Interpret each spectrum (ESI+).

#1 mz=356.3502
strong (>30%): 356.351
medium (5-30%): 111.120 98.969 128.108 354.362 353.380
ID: Tentative composition C22H46NO2+. A better scan would help confirm this. tR 8.5 min.

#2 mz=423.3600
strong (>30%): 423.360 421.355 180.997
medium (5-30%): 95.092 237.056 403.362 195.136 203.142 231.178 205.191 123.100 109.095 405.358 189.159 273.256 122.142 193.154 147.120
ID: Tentative composition C30H47O+. A better scan would help confirm this. Much of the strong signal is not assigned to this ion. tR 8.5 min.

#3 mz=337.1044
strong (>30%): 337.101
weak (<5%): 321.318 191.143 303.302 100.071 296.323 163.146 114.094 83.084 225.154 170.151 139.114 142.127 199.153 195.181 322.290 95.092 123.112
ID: Tentative composition C18H18NaO5+. This ion alone may not settle the call. tR 8.5 min.

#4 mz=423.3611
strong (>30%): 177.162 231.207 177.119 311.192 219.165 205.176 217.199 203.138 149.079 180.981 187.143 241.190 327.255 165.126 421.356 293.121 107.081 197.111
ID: Tentative composition C30H47O+. A better scan would help confirm this. Much of the strong signal is not assigned to this ion. tR 8.5 min.

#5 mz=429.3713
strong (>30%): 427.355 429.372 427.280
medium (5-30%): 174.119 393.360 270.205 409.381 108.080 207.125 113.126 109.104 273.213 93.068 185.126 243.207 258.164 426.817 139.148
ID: Ion formula C29H49O2+; adduct and structure open. A better scan would help confirm this. tR 8.5 min.

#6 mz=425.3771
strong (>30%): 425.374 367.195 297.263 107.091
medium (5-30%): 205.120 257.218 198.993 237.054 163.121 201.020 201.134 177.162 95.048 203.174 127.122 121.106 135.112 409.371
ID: Tentative composition C30H49O+. A better scan would help confirm this. Much of the strong signal is not assigned to this ion. tR 8.7 min.

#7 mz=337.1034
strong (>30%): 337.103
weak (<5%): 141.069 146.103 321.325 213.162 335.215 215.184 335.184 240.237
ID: Tentative composition C18H18NaO5+. This ion alone may not settle the call. tR 8.7 min.

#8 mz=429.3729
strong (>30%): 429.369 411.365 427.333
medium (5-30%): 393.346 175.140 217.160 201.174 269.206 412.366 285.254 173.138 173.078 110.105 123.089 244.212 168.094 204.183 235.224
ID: Tentative composition C29H49O2+. tR 8.8 min.

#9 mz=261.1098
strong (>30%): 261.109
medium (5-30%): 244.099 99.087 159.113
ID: Ion formula C13H18NaO4+; adduct and structure open. This ion alone may not settle the call. tR 8.8 min.

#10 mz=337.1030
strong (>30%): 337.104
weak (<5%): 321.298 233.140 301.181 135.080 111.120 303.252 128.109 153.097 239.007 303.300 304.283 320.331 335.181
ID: Tentative composition C18H18NaO5+. This ion alone may not settle the call. tR 8.9 min.

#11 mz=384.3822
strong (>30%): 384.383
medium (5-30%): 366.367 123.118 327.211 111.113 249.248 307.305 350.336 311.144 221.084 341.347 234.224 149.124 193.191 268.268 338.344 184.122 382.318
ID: Ion formula C24H50NO2+; adduct and structure open. A better scan would help confirm this. tR 8.9 min.

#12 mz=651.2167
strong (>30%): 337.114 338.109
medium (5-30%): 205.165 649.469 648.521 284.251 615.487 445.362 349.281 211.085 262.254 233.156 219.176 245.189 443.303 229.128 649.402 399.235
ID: Ion formula C36H36NaO10+; adduct and structure open. A better scan would help confirm this. tR 9.0 min.

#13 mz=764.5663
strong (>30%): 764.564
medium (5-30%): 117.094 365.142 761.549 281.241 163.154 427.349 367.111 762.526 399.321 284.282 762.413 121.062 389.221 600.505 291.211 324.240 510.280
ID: Tentative composition C42H79NNaO9+. This ion alone may not settle the call. tR 9.0 min.

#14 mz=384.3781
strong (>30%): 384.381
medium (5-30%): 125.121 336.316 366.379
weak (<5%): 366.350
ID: Tentative composition C24H50NO2+. A better scan would help confirm this. tR 9.0 min.

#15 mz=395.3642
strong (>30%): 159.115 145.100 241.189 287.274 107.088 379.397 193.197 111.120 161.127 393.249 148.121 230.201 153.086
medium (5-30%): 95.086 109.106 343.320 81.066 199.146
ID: Tentative composition C29H47+. A better scan would help confirm this. tR 9.1 min.

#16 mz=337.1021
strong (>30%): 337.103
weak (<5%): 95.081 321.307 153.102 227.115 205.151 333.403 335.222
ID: Ion formula C18H18NaO5+; adduct and structure open. This ion alone may not settle the call. tR 9.1 min.

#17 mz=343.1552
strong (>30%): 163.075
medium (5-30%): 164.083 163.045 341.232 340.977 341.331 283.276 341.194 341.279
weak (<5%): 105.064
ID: [M+H]+ of C20H22O5; best candidate, uncertain: Di(propylene glycol) dibenzoate, CC(COCC(C)OC(=O)c1ccccc1)OC(=O)c1ccccc1. tR 9.2 min.
Peak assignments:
- m/z 163.075 C10H11O2+
Chance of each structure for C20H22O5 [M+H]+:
- 0.51 Di(propylene glycol) dibenzoate, CC(COCC(C)OC(=O)c1ccccc1)OC(=O)c1ccccc1
- 0.49 none of these

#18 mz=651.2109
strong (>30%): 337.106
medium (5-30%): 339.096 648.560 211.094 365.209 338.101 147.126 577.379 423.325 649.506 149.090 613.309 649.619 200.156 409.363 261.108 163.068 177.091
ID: Tentative composition C36H36NaO10+. A better scan would help confirm this. tR 9.2 min.
Peak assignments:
- m/z 177.091 C11H13O2+
- m/z 211.094 C9H16NaO4+
- m/z 261.108 C13H18NaO4+
- m/z 339.096 C21H16NaO3+

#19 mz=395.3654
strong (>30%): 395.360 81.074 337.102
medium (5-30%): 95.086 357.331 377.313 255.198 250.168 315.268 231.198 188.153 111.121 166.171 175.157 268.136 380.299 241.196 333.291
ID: Low-mass fragments fit 95.086 C7H11+. No formula scored well. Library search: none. tR 9.2 min.

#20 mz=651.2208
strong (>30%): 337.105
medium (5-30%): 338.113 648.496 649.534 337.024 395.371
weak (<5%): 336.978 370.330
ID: Ion formula C36H36NaO10+; adduct and structure open. A better scan would help confirm this. tR 9.2 min.

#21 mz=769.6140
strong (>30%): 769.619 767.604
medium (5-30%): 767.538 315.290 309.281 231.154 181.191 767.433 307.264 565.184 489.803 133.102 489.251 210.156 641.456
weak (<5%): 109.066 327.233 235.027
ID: Tentative composition C43H86NaO9+. This ion alone may not settle the call. tR 9.3 min.

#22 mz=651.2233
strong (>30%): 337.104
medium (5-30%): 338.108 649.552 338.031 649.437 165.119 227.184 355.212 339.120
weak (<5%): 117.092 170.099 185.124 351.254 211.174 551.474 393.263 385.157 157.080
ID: Ion formula C36H36NaO10+; adduct and structure open. A better scan would help confirm this. tR 9.3 min.
Peak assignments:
- m/z 117.092 C6H13O2+

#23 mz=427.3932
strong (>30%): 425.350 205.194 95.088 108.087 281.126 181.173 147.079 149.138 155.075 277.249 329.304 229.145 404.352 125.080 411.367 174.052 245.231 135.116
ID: Tentative composition C30H51O+. Much of the strong signal is not assigned to this ion. tR 9.3 min.

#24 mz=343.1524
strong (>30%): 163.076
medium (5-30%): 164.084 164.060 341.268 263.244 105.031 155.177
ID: Likely Di(propylene glycol) dibenzoate, CC(COCC(C)OC(=O)c1ccccc1)OC(=O)c1ccccc1 (C20H22O5, [M+H]+). A better scan would help confirm this. tR 9.3 min.
Peak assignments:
- m/z 163.076 C10H11O2+ from *CC(C)OC(=O)c1ccccc1
Chance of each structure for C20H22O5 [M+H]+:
- 0.79 Di(propylene glycol) dibenzoate, CC(COCC(C)OC(=O)c1ccccc1)OC(=O)c1ccccc1
- 0.03 2-(2-benzoyloxypropoxy)propyl benzoate, CC(COC(=O)c1ccccc1)OCC(C)OC(=O)c1ccccc1
- 0.18 none of these

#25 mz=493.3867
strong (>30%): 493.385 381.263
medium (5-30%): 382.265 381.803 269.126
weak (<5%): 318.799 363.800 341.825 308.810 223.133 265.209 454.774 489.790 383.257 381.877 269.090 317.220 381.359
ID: Tentative composition C28H54NaO5+. A better scan would help confirm this. tR 9.5 min.

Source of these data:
Sample origin: Homo sapiens
MS platform: maXis
Method: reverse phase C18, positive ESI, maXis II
Clinical group: deceased
Treatment: decomposition of donor body outdoors
Material: skin swab
Extract: 80% methanol
Project: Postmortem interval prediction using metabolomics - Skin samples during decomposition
